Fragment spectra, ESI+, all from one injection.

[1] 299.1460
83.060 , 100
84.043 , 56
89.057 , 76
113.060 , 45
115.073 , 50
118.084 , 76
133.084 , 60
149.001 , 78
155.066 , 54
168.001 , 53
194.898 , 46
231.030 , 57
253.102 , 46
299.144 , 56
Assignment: Small ions: 113.060 C6H9O2+, 83.060 C4H7N2+. Elutes at 8.9 min.

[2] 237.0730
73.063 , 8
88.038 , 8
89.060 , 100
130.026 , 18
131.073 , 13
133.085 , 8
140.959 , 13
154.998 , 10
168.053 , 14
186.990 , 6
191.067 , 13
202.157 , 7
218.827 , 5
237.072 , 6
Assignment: Ion formula probably C10H14NaO5+. A better scan would help confirm this. (p = 0.79). Elutes at 8.7 min.
Assigned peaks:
237.072 C10H14NaO5+ (precursor)
191.067 C9H12NaO3+
133.085 C6H13O3+
89.060 C4H9O2+

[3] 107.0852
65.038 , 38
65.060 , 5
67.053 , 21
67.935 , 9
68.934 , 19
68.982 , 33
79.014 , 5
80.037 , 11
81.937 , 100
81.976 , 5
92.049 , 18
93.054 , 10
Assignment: The ion is C8H11+. A better scan would help confirm this. Some main peaks are unassigned, so the spectrum may be mixed. Elutes at 8.2 min.

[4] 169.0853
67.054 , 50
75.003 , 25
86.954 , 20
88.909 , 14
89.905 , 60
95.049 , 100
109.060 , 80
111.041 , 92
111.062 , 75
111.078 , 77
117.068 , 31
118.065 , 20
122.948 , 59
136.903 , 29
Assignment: Ion C9H13O3+, likely [M+H]+ of C9H12O3; structure open. Some main peaks are unassigned, so the spectrum may be mixed. Elutes at 8.1 min.

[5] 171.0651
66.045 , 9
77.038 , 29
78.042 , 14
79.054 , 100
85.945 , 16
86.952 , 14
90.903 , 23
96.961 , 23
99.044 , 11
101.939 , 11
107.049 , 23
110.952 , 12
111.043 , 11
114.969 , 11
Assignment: Ion C8H11O4+, likely [M+H]+ of C8H10O4; structure open. (p = 0.85). Elutes at 8.5 min.
Assigned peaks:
111.043 C6H7O2+
107.049 C7H7O+
99.044 C5H7O2+
79.054 C6H7+
77.038 C6H5+

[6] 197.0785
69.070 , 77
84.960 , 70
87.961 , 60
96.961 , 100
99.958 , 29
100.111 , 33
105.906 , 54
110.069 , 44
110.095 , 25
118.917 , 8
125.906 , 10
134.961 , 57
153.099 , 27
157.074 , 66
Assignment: Small ions: 69.070 C5H9+. Elutes at 8.1 min.

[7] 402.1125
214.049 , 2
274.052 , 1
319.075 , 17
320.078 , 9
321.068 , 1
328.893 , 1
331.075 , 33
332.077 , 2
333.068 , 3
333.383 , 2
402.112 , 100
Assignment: Formula candidates: C19H20N3O5S+, score 0.23. Elutes at 8.4 min.

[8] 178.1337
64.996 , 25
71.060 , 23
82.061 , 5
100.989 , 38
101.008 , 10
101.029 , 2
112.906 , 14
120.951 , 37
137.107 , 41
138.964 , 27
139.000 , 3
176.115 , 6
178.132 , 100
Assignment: Small ions: 137.107 C8H13N2+, 71.060 C3H7N2+. Elutes at 8.9 min.

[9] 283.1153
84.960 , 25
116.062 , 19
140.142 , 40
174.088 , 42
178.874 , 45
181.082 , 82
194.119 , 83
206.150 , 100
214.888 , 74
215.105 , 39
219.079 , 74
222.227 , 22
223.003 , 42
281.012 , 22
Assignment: Ion formula probably C12H20NaO6+. A better scan would help confirm this. Some main peaks are unassigned, so the spectrum may be mixed. Elutes at 8.5 min.

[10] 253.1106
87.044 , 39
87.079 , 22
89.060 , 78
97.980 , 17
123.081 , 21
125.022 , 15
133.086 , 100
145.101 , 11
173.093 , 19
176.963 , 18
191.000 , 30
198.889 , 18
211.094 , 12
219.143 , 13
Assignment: Small ions: 145.101 C11H13+, 123.081 C8H11O+, 89.060 C4H9O2+, 87.044 C4H7O2+. Elutes at 8.7 min.

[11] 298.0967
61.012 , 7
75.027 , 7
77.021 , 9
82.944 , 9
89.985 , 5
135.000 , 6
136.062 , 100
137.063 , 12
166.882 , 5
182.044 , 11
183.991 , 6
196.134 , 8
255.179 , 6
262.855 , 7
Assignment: Tentatively 5'-methylthioadenosine, CSCC1OC(n2cnc3c(N)ncnc32)C(O)C1O (C11H15N5O3S, [M+H]+). Class: 5'-deoxyribonucleosides. (p = 0.54). Elutes at 8.3 min.
Assigned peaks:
182.044 C6H6N4O3+•
136.062 C5H6N5+
75.027 C3H7S+
Structure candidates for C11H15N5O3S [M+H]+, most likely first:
5'-methylthioadenosine, CSCC1OC(n2cnc3c(N)ncnc32)C(O)C1O: 0.54
something else: 0.46

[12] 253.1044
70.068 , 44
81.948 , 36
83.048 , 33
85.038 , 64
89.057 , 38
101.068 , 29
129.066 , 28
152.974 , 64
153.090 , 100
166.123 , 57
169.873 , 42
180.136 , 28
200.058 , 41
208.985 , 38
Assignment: Small ions: 129.066 C5H9N2O2+. Elutes at 8.8 min.

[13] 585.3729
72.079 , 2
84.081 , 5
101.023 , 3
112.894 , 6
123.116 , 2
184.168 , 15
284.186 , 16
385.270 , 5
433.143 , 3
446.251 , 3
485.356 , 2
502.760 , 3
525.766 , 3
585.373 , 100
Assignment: Small ions: 101.023 C4H5O3+, 84.081 C5H10N+. Elutes at 8.9 min.

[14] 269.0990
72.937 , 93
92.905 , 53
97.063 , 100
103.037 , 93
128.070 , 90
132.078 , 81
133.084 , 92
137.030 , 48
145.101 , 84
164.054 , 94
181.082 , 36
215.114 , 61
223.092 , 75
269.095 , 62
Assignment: Small ions: 145.101 C11H13+. Elutes at 8.2 min.

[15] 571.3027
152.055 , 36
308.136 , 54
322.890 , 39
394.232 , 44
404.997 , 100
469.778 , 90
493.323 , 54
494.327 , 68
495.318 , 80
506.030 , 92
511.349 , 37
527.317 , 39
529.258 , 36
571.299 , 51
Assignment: Losses from the precursor: C3H6 to 529.258. Elutes at 8.3 min.

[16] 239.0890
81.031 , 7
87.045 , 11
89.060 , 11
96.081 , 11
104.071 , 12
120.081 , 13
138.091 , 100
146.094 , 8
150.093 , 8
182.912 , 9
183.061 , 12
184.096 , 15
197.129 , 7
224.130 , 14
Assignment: Small ions: 120.081 C8H10N+, 104.071 C4H10NO2+, 96.081 C6H10N+, 89.060 C4H9O2+, 87.045 C4H7O2+. Elutes at 8.3 min.

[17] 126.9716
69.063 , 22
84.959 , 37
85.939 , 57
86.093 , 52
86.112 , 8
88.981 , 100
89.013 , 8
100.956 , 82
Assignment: Reads as inorganic or metal-containing ion. (p = 0.65). Elutes at 8.5 min.

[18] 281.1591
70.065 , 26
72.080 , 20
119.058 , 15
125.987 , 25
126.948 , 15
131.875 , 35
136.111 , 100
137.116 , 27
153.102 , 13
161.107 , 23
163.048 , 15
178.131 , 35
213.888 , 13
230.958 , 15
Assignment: Small ions: 161.107 C10H13N2+, 72.080 C4H10N+, 70.065 C4H8N+. Elutes at 8.1 min.

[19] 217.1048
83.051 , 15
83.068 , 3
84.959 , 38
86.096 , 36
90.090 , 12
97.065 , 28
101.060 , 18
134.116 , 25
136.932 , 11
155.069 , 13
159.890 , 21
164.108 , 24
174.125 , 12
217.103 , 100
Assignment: Small ions: 86.096 C5H12N+. Elutes at 8.8 min.

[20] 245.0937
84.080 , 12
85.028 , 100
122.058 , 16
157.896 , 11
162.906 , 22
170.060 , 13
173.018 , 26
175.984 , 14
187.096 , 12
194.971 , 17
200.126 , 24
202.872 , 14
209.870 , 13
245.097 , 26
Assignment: Small ions: 85.028 C4H5O2+, 84.080 C5H10N+. Elutes at 8.8 min.

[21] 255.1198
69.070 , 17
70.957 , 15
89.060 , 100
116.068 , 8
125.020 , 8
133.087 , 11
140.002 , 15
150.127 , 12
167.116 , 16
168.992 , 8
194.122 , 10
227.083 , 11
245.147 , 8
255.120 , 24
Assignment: Small ions: 150.127 C10H16N+, 133.087 C6H13O3+, 89.060 C4H9O2+, 69.070 C5H9+. Elutes at 8.4 min.

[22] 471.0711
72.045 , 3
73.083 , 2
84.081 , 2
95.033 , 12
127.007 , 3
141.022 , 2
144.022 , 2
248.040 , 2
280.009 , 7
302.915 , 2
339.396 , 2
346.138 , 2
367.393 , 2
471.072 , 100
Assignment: Small ions: 84.081 C5H10N+, 72.045 C3H6NO+. Elutes at 9.0 min.

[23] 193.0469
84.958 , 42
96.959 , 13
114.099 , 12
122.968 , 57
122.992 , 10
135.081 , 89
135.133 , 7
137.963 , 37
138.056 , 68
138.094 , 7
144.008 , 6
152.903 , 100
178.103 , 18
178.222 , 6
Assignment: The ion is C8H10NaO4+. Another ion of the same compound would help confirm this. Some main peaks are unassigned, so the spectrum may be mixed. Elutes at 8.5 min.

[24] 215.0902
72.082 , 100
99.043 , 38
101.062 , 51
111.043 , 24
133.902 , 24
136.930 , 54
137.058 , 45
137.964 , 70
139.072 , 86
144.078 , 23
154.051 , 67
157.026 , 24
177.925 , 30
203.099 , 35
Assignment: No annotation. Elutes at 8.6 min.

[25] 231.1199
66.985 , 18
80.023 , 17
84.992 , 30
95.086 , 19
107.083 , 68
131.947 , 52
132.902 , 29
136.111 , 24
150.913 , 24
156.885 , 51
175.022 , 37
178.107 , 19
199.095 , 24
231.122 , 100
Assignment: Losses from the precursor: CH4O to 199.095. Small ions: 136.111 C9H14N+, 95.086 C7H11+. Elutes at 8.6 min.

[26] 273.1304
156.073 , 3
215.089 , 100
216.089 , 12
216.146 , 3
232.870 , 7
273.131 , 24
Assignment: Formula candidates: C17H21OS+, score 0.09. Elutes at 8.8 min.

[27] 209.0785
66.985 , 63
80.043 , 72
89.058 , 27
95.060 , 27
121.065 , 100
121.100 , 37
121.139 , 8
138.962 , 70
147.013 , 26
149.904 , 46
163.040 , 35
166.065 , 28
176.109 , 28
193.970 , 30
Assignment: Small ions: 121.100 C9H13+. Elutes at 8.6 min.

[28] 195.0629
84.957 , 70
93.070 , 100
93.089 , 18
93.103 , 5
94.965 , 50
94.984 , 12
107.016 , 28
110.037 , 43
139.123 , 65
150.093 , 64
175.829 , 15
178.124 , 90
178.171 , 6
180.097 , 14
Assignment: Small ions: 93.070 C7H9+. Elutes at 8.7 min.

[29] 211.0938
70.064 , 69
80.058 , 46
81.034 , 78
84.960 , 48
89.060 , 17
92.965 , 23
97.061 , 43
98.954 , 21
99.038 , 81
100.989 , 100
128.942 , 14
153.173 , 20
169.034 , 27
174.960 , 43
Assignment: Small ions: 89.060 C4H9O2+, 70.064 C4H8N+. Elutes at 8.3 min.

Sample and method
Species: Homo sapiens
MS platform: 6540 Q-TOF LC/MS
Preparation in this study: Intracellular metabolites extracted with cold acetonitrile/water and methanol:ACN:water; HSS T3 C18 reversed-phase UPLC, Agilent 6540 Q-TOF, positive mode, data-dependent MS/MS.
Run details: treatment: IL-12/IL-18 plus anti-CD3/CD28; time: 16 h; material: MAIT cells (CD161+ TCR Va7.2+), intracellular extract
Project: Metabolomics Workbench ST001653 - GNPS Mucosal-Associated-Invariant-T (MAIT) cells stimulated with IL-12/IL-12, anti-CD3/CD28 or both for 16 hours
